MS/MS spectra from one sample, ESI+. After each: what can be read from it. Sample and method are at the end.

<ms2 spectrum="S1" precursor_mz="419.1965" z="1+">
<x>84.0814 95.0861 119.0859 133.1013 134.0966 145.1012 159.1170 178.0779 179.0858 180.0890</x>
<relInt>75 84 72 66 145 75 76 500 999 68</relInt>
<label>"C5H10N+" "C7H11+" "C9H11+" "C10H13+" "C9H12N+" "C11H13+" "C12H15+" "C14H10+•" "C14H11+" ""</label>
</ms2>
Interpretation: Likely formula C25H26N2O4 ([M+H]+, ion C25H27N2O4+). Elutes at 595 s. CE 55.
Candidates for C25H23NO4 [M+NH4]+, with the chance of each: CN(C(=O)OCC1c2ccccc2-c2ccccc21)C(Cc1ccccc1)C(=O)O, p=0.12 | Cc1ccc(CC(NC(=O)OCC2c3ccccc3-c3ccccc32)C(=O)O)cc1, p=0.04 | other, p=0.84

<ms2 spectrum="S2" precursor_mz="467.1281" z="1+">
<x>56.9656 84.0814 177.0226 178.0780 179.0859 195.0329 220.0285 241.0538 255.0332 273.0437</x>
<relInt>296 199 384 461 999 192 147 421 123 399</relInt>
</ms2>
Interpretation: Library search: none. No formula scored well. Fragments with one fitting formula: 84.0814 C5H10N+. Commonly read as 84.0814 (lysine or pipecolate immonium), though other structures fit. Elutes at 585 s. CE 55.

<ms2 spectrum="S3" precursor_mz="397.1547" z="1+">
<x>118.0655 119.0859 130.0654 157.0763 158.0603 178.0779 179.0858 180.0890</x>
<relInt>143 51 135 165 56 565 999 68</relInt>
<label>"C8H8N+" "C9H11+" "C9H8N+" "C10H9N2+" "C10H8NO+" "C14H10+•" "C14H11+" ""</label>
</ms2>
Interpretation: Likely formula C25H20N2O3 ([M+H]+, ion C25H21N2O3+). Class: Fluorenes. Elutes at 579 s. CE 55.
Candidates for C25H20N2O3 [M+H]+, with the chance of each: O=C(NCC(=O)c1c[nH]c2ccccc12)OCC1c2ccccc2-c2ccccc21 (in silico), p=0.19 | other, p=0.81

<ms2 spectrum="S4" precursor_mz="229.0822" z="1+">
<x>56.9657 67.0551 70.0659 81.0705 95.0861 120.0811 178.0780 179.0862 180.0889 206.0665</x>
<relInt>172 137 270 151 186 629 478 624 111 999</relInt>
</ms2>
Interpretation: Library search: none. No formula scored well. Fragments with one fitting formula: 95.0861 C7H11+, 81.0705 C6H9+, 70.0659 C4H8N+. Commonly read as 70.0659 (proline immonium), though other structures fit. Elutes at 587 s. CE 55.

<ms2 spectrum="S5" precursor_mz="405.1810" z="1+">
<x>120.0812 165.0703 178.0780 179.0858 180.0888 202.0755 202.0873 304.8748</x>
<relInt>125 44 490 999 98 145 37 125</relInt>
<label>"C8H10N+" "C13H9+" "C14H10+•" "C14H11+" "" "" "" ""</label>
</ms2>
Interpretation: [M+NH4]+ of C24H21NO4; best candidate, uncertain: Fmoc-phenylalanine, O=C(NC(Cc1ccccc1)C(=O)O)OCC1c2ccccc2-c2ccccc21. Elutes at 578 s. CE 55.
Candidates for C24H21NO4 [M+NH4]+, with the chance of each: Fmoc-phenylalanine, O=C(NC(Cc1ccccc1)C(=O)O)OCC1c2ccccc2-c2ccccc21, p=0.65 | other, p=0.35

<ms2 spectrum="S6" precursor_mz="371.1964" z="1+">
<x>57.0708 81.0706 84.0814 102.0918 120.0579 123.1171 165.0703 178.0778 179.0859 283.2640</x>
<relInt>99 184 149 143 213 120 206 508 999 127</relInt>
<label>"C4H9+" "C6H9+" "C5H10N+" "C5H12NO+" "C8H8O+•" "C9H15+" "C13H9+" "C14H10+•" "C14H11+" ""</label>
</ms2>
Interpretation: Likely formula C21H23NO4 ([M+NH4]+, ion C21H27N2O4+). Elutes at 592 s. CE 55.
Candidates for C21H23NO4 [M+NH4]+, with the chance of each: Fmoc-L-leucine, CC(C)CC(NC(=O)OCC1c2ccccc2-c2ccccc21)C(=O)O, p=0.19 | FMOC-L-Isoleucine, CCC(C)C(NC(=O)OCC1c2ccccc2-c2ccccc21)C(=O)O, p=0.14 | Fmoc-N-Me-Val-OH, CC(C)C(C(=O)O)N(C)C(=O)OCC1c2ccccc2-c2ccccc21, p=0.05 | CCCC(C(=O)O)N(C)C(=O)OCC1c2ccccc2-c2ccccc21, p=0.04 | other, p=0.58

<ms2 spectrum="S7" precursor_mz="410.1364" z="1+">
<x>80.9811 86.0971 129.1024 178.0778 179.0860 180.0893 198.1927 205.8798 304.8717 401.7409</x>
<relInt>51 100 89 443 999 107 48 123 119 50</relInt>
<label>"" "C5H12N+" "" "C14H10+•" "C14H11+" "" "" "" "" ""</label>
</ms2>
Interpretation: [M+Na]+ of C24H21NO4; best candidate, uncertain: Fmoc-phenylalanine, O=C(NC(Cc1ccccc1)C(=O)O)OCC1c2ccccc2-c2ccccc21. Another ion of the same compound would help confirm this. Elutes at 586 s. CE 55.

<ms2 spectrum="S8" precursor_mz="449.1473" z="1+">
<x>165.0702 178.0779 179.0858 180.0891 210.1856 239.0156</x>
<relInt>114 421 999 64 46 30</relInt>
<label>"C13H9+ from *C1c2ccccc2-c2ccccc21" "C14H10+•" "C14H11+ from *CC1c2ccccc2-c2ccccc21" "" "" ""</label>
</ms2>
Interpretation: Likely O=C(NC(Cc1c[nH]c2ccccc12)C(=O)O)OCC1c2ccccc2-c2ccccc21 (C26H22N2O4, [M+Na]+). Class: Fluorenes. Another ion of the same compound would help confirm this. The spectrum may be mixed. Elutes at 593 s. CE 55.

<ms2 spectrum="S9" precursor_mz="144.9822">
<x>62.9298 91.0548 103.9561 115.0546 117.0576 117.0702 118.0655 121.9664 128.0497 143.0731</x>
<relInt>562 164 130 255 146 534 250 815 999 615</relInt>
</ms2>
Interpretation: Likely inorganic or metal-containing ion. A better scan would help confirm this. Elutes at 583 s. CE 55.

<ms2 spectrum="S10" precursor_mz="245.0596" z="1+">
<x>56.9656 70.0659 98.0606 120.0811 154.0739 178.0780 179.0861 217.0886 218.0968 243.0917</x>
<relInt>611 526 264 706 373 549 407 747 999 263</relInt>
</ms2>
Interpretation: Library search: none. No formula scored well. Fragments with one fitting formula: 120.0811 C8H10N+, 98.0606 C5H8NO+, 70.0659 C4H8N+. Commonly read as 120.0811 (phenylalanine immonium), 70.0659 (proline immonium), though other structures fit. The spectrum may be mixed. Elutes at 595 s. CE 55.

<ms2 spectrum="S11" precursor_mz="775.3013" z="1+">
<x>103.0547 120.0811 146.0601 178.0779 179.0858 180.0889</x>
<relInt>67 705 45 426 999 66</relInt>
<label>"C8H7+" "C8H10N+" "C9H8NO+" "C14H10+•" "C14H11+" ""</label>
</ms2>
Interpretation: Tentative composition C48H43N2O8+. Elutes at 589 s. CE 55.
Candidates for C24H21NO4 [2M+H]+, with the chance of each: Fmoc-phenylalanine, O=C(NC(Cc1ccccc1)C(=O)O)OCC1c2ccccc2-c2ccccc21, p=0.30 | other, p=0.70

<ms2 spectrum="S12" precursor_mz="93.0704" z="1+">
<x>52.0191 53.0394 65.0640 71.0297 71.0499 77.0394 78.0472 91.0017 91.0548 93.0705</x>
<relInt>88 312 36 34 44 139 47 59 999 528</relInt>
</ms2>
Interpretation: Composition C7H9+; not identified further. Elutes at 592 s. CE 55.

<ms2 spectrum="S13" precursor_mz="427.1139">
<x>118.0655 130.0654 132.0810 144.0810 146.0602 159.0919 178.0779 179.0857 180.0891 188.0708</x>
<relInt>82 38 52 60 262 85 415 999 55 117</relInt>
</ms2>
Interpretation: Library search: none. Tentative formulas, best first: C21H19N2O8+ 0.83. If right, neutral C21H18N2O8, [M+H]+. Under C21H19N2O8+: fragments: 188.0708 C11H10NO2+, 179.0857 C14H11+, 159.0919 C10H11N2+, 146.0602 C9H8NO+, 144.0810 C10H10N+, 132.0810 C9H10N+, 118.0655 C8H8N+. The spectrum may be mixed. Elutes at 583 s. CE 55.

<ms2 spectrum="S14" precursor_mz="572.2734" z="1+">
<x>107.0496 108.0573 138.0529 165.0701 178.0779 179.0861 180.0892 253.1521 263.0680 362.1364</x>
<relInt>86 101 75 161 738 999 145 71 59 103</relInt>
<label>"C7H7O+" "C7H8O+•" "C5H9NNaO2+" "C13H9+" "C14H10+•" "C14H11+" "" "" "" "C17H20N3O6+"</label>
</ms2>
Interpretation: Likely formula C31H39N3O6 ([M+Na]+, ion C31H39N3NaO6+). Another ion of the same compound would help confirm this. Elutes at 574 s. CE 55.

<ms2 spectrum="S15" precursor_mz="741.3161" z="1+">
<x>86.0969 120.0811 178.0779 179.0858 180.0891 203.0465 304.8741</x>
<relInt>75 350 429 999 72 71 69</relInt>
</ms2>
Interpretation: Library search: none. No formula scored well. Fragments with one fitting formula: 120.0811 C8H10N+, 86.0969 C5H12N+. Commonly read as 120.0811 (phenylalanine immonium), though other structures fit. Elutes at 593 s. CE 55.

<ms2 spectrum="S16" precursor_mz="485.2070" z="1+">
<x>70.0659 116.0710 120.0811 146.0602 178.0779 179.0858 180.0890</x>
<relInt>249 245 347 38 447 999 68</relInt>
<label>"C4H8N+" "C5H10NO2+" "C8H10N+" "" "C14H10+•" "C14H11+" ""</label>
</ms2>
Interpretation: [M+H]+ of C29H28N2O5; probably O=C(NC(Cc1ccccc1)C(=O)N1CCCC1C(=O)O)OCC1c2ccccc2-c2ccccc21 or a near isomer. Class: Carboxylic acids and derivatives. Elutes at 573 s. CE 55.
Candidates for C29H28N2O5 [M+H]+, with the chance of each: O=C(NC(Cc1ccccc1)C(=O)N1CCCC1C(=O)O)OCC1c2ccccc2-c2ccccc21, p=0.72 | C=CCC(NC(=O)C(Cc1ccccc1)NC(=O)OCC1c2ccccc2-c2ccccc21)C(=O)O, p=0.04 | other, p=0.24

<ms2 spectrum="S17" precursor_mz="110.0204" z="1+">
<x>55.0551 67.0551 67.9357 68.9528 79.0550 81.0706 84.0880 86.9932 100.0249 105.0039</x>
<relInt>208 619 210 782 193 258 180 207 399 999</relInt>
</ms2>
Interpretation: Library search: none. No formula scored well. Elutes at 595 s. CE 55.

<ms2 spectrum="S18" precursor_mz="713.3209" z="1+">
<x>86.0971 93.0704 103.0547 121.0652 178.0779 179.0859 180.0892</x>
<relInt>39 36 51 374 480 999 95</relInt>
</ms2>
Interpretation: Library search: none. No formula scored well. Fragments with one fitting formula: 121.0652 C8H9O+, 103.0547 C8H7+. Elutes at 591 s. CE 55.

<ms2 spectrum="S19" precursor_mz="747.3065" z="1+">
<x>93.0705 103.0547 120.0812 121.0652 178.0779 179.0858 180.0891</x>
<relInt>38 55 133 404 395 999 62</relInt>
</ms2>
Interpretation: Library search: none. No formula scored well. Fragments with one fitting formula: 121.0652 C8H9O+, 120.0812 C8H10N+, 103.0547 C8H7+. Elutes at 588 s. CE 55.

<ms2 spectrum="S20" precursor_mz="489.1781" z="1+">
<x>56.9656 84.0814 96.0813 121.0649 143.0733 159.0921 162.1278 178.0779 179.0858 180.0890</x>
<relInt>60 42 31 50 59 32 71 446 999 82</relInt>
<label>"" "C5H10N+" "" "C8H9O+" "" "" "C11H16N+" "C14H10+•" "C14H11+" ""</label>
</ms2>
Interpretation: Likely formula C26H30N2O5 ([M+K]+, ion C26H30KN2O5+). Another ion of the same compound would help confirm this. Elutes at 573 s. CE 55.

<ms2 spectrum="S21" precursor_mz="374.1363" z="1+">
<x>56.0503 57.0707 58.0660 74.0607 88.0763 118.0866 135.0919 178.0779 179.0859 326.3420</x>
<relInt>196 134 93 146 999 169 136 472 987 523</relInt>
<label>"C3H6N+" "C4H9+" "C3H8N+" "C3H8NO+" "C4H10NO+" "C5H12NO2+" "" "C14H10+•" "C14H11+" ""</label>
</ms2>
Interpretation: Likely formula C21H21NO4 ([M+Na]+, ion C21H21NNaO4+). Class: Fluorenes. Another ion of the same compound would help confirm this. Elutes at 574 s. CE 55.

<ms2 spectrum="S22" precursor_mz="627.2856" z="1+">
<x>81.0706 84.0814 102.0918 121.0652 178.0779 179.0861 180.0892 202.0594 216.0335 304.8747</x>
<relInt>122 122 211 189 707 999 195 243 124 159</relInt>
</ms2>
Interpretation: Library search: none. No formula scored well. Fragments with one fitting formula: 121.0652 C8H9O+, 102.0918 C5H12NO+, 84.0814 C5H10N+, 81.0706 C6H9+. Elutes at 576 s. CE 55.

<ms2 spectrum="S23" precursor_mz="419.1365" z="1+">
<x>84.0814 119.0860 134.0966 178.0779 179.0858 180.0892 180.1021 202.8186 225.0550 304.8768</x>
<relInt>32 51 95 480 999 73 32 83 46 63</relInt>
<label>"" "C9H11+" "C9H12N+" "C14H10+•" "C14H11+" "" "" "" "C14H9O3+" ""</label>
</ms2>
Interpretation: Likely formula C25H20N2O3 ([M+Na]+, ion C25H20N2NaO3+). Class: Fluorenes. Another ion of the same compound would help confirm this. Elutes at 584 s. CE 55.

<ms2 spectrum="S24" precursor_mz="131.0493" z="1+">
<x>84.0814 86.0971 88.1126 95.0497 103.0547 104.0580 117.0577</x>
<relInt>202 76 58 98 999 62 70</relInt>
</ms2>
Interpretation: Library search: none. No formula scored well. Mass differences fit CO to 103.0547. Fragments with one fitting formula: 103.0547 C8H7+, 95.0497 C6H7O+, 84.0814 C5H10N+. Commonly read as 84.0814 (lysine or pipecolate immonium), though other structures fit. Elutes at 581 s. CE 55.

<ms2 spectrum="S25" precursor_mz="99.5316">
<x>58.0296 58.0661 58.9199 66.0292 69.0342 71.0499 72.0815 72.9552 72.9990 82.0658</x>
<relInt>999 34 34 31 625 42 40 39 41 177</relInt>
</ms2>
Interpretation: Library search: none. No formula scored well. The spectrum may be mixed. Elutes at 574 s. CE 55.

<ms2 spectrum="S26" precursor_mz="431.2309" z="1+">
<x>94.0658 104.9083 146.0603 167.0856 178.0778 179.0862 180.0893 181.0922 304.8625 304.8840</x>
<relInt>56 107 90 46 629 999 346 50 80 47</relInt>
<label>"C6H8N+" "" "C9H8NO+" "C13H11+" "C14H10+•" "C14H11+" "" "" "" ""</label>
</ms2>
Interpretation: Likely formula C25H32N2O3 ([M+Na]+, ion C25H32N2NaO3+). Another ion of the same compound would help confirm this. Elutes at 582 s. CE 55.

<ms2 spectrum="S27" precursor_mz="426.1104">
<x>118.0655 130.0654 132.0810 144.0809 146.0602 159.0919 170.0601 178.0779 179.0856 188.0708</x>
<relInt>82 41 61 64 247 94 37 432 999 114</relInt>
<label>"C8H8N+" "C9H8N+" "C9H10N+" "C10H10N+" "C9H8NO+" "" "" "C14H10+•" "C14H11+" "C11H10NO2+"</label>
</ms2>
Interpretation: [M+K]+ of C24H21NO4; best candidate, uncertain: Fmoc-phenylalanine, O=C(NC(Cc1ccccc1)C(=O)O)OCC1c2ccccc2-c2ccccc21. Another ion of the same compound would help confirm this. Elutes at 582 s. CE 55.

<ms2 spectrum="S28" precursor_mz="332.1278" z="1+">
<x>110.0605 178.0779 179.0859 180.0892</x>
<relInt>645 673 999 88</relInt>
<label>"C6H8NO+" "C14H10+•" "C14H11+" ""</label>
</ms2>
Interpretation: Tentative composition C21H18NO3+. Elutes at 588 s. CE 55.
Candidates, with the chance of each: 9H-fluoren-9-ylmethyl N-(2-hydroxyphenyl)carbamate, O=C(Nc1ccccc1O)OCC1c2ccccc2-c2ccccc21 as [M+H]+, p=0.11 | O=C(O)C1=CCN(C(=O)OCC2c3ccccc3-c3ccccc32)CC1 as [M+H-H2O]+, p=0.03 | other, p=0.86

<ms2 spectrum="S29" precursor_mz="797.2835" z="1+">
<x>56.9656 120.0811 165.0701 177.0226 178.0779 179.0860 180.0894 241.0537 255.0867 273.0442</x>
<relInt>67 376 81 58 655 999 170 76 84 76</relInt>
<label>"" "C8H10N+" "C13H9+" "" "C14H10+•" "C14H11+" "" "" "C12H15O6+" ""</label>
</ms2>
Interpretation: [2M+Na]+ of C24H21NO4; best candidate, uncertain: Fmoc-phenylalanine, O=C(NC(Cc1ccccc1)C(=O)O)OCC1c2ccccc2-c2ccccc21. Another ion of the same compound would help confirm this. Elutes at 580 s. CE 55.

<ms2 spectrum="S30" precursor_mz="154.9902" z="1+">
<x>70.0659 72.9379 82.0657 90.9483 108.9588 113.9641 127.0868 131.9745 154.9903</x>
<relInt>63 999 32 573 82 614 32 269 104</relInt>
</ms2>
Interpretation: Likely inorganic or metal-containing ion. Elutes at 575 s. CE 55.

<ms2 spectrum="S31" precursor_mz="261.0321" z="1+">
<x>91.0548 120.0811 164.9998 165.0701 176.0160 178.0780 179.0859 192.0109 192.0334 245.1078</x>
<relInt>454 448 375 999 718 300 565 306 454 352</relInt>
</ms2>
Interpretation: Reads as calcium adduct ion (CaC8H14N2O3Cl+). Elutes at 585 s. CE 55.

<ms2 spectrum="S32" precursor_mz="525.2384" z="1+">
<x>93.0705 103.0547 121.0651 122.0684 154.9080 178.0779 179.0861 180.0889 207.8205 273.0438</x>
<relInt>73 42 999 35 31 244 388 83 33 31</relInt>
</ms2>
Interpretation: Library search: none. No formula scored well. Fragments with one fitting formula: 121.0651 C8H9O+, 93.0705 C7H9+. Elutes at 582 s. CE 55.

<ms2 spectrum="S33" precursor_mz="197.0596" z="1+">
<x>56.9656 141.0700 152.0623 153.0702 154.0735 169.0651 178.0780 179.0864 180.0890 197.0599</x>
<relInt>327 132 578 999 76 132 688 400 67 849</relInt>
<label>"" "C11H9+ (loss of C2O2)" "C12H8+•" "C12H9+ (loss of CO2)" "" "C12H9O+ (loss of CO)" "" "" "" "precursor"</label>
</ms2>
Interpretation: [M+H]+ of C13H8O2; best candidate, uncertain: 6H-benzo[c]chromen-6-one, O=c1oc2ccccc2c2ccccc12. Elutes at 594 s. CE 55.
Candidates for C13H8O2 [M+H]+, with the chance of each: 6H-benzo[c]chromen-6-one, O=c1oc2ccccc2c2ccccc12, p=0.53 | other, p=0.47

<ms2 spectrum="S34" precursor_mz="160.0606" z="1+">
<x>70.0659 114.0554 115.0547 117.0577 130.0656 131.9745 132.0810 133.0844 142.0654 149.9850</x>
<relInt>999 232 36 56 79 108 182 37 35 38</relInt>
<label>"C4H8N+ (loss of C2H2O4)" "C5H8NO2+ (loss of CH2O2)" "" "" "" "" "" "" "" ""</label>
</ms2>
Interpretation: Tentative composition C6H10NO4+. This spectrum alone may not be enough to confirm it. Elutes at 591 s. CE 55.
Candidates for C6H9NO4 [M+H]+, with the chance of each: pyrrolidine-1,2-dicarboxylic acid, O=C(O)C1CCCN1C(=O)O, p=0.40 | other, p=0.60

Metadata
Sample origin: Bacteroides thetaiotaomicron
Acquired on: Thermo Q-Exactive HF
Study design: Stable isotope-resolved metabolomics of polyamine biosynthesis by gut microbes. Fecal microbes from healthy humans and mice, and single Bacteroides strains, were incubated anaerobically with 13C-labelled inulin. Human and mouse microbiomes are compared.
Sample metadata: material: microbial cells; time: 24 h; method: Fmoc-derivatization-LC-HRMS; strain: ATCC 29148; treatment: 13C-labelled inulin tracer
Data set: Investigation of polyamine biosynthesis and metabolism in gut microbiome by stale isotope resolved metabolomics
